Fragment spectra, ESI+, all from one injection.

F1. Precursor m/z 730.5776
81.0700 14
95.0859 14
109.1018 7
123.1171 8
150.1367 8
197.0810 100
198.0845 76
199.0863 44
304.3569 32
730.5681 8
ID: Fragments with one fitting formula: 123.1171 C9H15+, 109.1018 C8H13+, 95.0859 C7H11+, 81.0700 C6H9+. No formula scored well. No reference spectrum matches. Elutes at 8.0 min.

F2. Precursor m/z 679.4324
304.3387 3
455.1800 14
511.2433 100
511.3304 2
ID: Ranked ion formulas (unconfirmed): C40H59N2O7+ 0.11. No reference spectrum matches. Elutes at 7.8 min.

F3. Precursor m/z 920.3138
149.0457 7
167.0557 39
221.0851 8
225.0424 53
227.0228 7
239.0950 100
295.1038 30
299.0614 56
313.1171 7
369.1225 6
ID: Likely siloxane background ion. Elutes at 7.9 min.

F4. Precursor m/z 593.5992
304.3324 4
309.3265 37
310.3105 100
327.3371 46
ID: [M+H]+ of C38H76N2O2; probably CCCCCCCCCCCCCCCCCC(=O)NCCNC(=O)CCCCCCCCCCCCCCCCC or a near isomer. Elutes at 7.9 min.
Structure candidates for C38H76N2O2 [M+H]+, most likely first: CCCCCCCCCCCCCCCCCC(=O)NCCNC(=O)CCCCCCCCCCCCCCCCC 0.75; something else 0.25
Annotated peaks: 309.3265 C20H41N2+; 310.3105 C20H40NO+; 327.3371 C20H43N2O+

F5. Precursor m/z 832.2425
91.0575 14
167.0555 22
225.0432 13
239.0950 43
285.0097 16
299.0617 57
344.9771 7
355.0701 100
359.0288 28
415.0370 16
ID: Likely siloxane background ion. Elutes at 7.8 min.

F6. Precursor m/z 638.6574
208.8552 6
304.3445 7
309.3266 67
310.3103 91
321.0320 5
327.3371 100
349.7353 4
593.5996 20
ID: Losses from the precursor: C2H7N to 593.5996. Ranked ion formulas (unconfirmed): C40H84N3O2+ 0.38. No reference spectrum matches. Elutes at 7.9 min.

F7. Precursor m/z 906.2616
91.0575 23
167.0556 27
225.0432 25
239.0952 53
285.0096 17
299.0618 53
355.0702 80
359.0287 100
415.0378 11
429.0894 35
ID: Likely siloxane background ion. Elutes at 7.9 min.

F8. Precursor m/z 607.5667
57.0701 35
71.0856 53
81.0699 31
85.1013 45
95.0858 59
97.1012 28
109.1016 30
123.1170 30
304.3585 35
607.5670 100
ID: C39H75O4+; most likely C39H76O5 as [M+H-H2O]+. No structure assigned. Class: Glycerolipids. Elutes at 8.0 min.
Annotated peaks: 57.0701 C4H9+; 71.0856 C5H11+; 81.0699 C6H9+; 85.1013 C6H13+; 95.0858 C7H11+; 97.1012 C7H13+; 109.1016 C8H13+; 123.1170 C9H15+; 607.5670 C39H75O4+ (precursor)

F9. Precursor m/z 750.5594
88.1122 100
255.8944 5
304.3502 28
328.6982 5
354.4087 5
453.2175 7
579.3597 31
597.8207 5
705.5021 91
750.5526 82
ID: Losses from the precursor: C2H7N to 705.5021. Fragments with one fitting formula: 88.1122 C5H14N+. Ranked ion formulas (unconfirmed): C47H77NO4P+ 0.16. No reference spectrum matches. Elutes at 8.0 min.

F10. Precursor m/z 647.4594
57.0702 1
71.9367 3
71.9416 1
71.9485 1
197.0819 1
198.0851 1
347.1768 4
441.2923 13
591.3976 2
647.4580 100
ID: Tentatively Irgafos 168, CC(C)(C)c1ccc(OP(Oc2ccc(C(C)(C)C)cc2C(C)(C)C)Oc2ccc(C(C)(C)C)cc2C(C)(C)C)c(C(C)(C)C)c1 (C42H63O3P, [M+H]+). A better scan would help confirm this. Elutes at 8.0 min.
Structure candidates for C42H63O3P [M+H]+, most likely first: Irgafos 168, CC(C)(C)c1ccc(OP(Oc2ccc(C(C)(C)C)cc2C(C)(C)C)Oc2ccc(C(C)(C)C)cc2C(C)(C)C)c(C(C)(C)C)c1 0.64; something else 0.36
Annotated peaks: 57.0702 C4H9+; 347.1768 C20H28O3P+; 591.3976 C38H56O3P+ loss of C4H8; 647.4580 C42H64O3P+ (precursor)

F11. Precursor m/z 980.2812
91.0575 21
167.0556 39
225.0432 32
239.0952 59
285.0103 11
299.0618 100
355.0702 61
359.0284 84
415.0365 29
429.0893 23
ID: Likely siloxane background ion. Elutes at 7.9 min.

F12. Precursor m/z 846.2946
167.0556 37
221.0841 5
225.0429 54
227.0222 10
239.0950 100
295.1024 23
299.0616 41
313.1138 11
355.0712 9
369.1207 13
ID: Likely siloxane background ion. Elutes at 7.8 min.

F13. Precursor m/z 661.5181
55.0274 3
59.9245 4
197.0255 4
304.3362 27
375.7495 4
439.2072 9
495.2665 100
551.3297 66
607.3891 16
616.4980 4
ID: Tentative composition C39H74KO5+. Another ion of the same compound would help confirm this. Some main peaks are unassigned, so the spectrum may be mixed. Elutes at 7.9 min.

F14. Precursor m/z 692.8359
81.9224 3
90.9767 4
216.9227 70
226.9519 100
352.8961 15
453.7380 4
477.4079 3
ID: Likely inorganic or metal-containing ion. Elutes at 7.8 min.

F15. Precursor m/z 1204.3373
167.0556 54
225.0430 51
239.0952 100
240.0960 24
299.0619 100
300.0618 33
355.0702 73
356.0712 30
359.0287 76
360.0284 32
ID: Likely siloxane background ion. Elutes at 7.9 min.

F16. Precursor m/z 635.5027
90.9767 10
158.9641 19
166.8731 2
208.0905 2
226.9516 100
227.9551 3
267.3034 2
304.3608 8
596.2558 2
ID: The ion is C37H72KO5+. Another ion of the same compound would help confirm this. Some main peaks are unassigned, so the spectrum may be mixed. Elutes at 7.9 min.

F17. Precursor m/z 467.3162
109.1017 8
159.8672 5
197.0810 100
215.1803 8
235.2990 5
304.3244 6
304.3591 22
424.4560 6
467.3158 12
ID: Tentative composition C30H43O4+. Elutes at 8.0 min.
Annotated peaks: 109.1017 C8H13+; 197.0810 C10H13O4+; 215.1803 C16H23+; 467.3158 C30H43O4+ (precursor)

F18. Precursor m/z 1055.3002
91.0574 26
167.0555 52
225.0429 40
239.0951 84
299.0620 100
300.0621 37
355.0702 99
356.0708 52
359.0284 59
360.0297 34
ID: Likely siloxane background ion. Elutes at 7.9 min.

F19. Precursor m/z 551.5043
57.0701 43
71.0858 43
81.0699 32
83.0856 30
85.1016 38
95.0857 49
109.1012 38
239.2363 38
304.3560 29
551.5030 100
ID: Tentative composition C35H67O4+. Elutes at 7.8 min.
Annotated peaks: 57.0701 C4H9+; 71.0858 C5H11+; 81.0699 C6H9+; 83.0856 C6H11+; 85.1016 C6H13+; 95.0857 C7H11+; 109.1012 C8H13+; 239.2363 C16H31O+; 551.5030 C35H67O4+ (precursor)

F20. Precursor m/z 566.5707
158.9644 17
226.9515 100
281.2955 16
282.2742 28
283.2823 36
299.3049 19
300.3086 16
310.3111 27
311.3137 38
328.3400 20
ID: The ion is C36H73N2O2+. The selected precursor is its M+1 isotope peak. Elutes at 7.8 min.

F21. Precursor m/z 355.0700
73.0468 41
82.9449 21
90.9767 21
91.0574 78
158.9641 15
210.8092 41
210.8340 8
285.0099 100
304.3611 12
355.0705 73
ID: Likely siloxane background ion. Elutes at 7.8 min.

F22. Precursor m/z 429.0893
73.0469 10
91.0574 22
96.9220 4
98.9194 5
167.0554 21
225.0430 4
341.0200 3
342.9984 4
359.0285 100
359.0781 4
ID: Likely siloxane background ion. Elutes at 8.0 min.

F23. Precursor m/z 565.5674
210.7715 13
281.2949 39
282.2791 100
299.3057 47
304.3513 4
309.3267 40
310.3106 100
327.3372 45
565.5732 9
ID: [M+H]+ of C36H72N2O2; probably N-[2-(hexadecanoylamino)ethyl]octadecanamide, CCCCCCCCCCCCCCCCCC(=O)NCCNC(=O)CCCCCCCCCCCCCCC or a near isomer. Class: Fatty Acyls. Elutes at 7.8 min.
Structure candidates for C36H72N2O2 [M+H]+, most likely first: N-[2-(hexadecanoylamino)ethyl]octadecanamide, CCCCCCCCCCCCCCCCCC(=O)NCCNC(=O)CCCCCCCCCCCCCCC 0.73; something else 0.27
Annotated peaks: 281.2949 C18H37N2+; 282.2791 C18H36NO+; 299.3057 C18H39N2O+; 309.3267 C20H41N2+; 310.3106 C20H40NO+; 327.3372 C20H43N2O+; 565.5732 C36H73N2O2+ (precursor)

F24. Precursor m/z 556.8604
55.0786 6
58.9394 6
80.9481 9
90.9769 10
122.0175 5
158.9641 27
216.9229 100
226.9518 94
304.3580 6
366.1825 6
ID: Likely inorganic or metal-containing ion. Elutes at 7.8 min.

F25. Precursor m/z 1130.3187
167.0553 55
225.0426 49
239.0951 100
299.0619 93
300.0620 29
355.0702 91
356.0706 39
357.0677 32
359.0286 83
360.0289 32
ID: Likely siloxane background ion. Elutes at 7.9 min.

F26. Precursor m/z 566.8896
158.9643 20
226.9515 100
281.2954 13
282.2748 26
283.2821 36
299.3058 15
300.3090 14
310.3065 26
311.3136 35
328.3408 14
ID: Likely salt cluster ion: C8O8F12Na5+. Elutes at 7.8 min.

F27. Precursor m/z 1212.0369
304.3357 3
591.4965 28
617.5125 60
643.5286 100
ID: Tentative composition C74H140NaO10+. Some main peaks are unassigned, so the spectrum may be mixed. Elutes at 7.8 min.

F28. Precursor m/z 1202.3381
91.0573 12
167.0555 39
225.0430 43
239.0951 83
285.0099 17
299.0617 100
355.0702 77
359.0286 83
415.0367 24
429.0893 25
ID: Likely siloxane background ion. Elutes at 8.0 min.

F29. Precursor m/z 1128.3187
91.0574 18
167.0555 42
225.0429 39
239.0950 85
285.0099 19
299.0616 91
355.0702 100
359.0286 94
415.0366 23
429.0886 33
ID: Likely siloxane background ion. Elutes at 7.9 min.

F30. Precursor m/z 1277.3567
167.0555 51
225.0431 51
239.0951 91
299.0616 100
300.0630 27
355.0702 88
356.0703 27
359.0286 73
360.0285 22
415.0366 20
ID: Likely siloxane background ion. Elutes at 8.0 min.

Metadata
Source: Komagataella phaffii
Mass spectrometer: Q Exactive HF
Method: 2D HILIC-RP LC-MS/MS, positive mode, Q Exactive HF, data-dependent
Material: yeast cells lipid extract
Title: Komagataella phaffii lipids 2D RP HILIC
